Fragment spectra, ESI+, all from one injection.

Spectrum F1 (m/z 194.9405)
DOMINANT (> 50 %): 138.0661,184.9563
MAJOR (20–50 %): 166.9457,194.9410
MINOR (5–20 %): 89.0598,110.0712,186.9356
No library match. Formula: undetermined. Precursor loses CO to 166.9457. RT 112 s.

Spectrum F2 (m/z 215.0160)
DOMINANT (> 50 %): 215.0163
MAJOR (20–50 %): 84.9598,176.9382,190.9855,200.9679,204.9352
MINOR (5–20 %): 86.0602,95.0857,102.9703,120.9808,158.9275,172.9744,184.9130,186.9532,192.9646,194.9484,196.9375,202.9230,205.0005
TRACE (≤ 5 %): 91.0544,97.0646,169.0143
Reads as inorganic or metal-containing ion. RT 112 s.

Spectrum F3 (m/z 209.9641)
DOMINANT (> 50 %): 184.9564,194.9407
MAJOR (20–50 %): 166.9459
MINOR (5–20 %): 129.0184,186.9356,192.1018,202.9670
Reads as inorganic or metal-containing ion. RT 113 s.

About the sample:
Acquired on: Q Exactive
This injection: method: Scherzo column, positive ESI, Q Exactive; run type: blank
Data set: Tomato Endophyte Positive Mode
Tags: Tomato, Endophyte
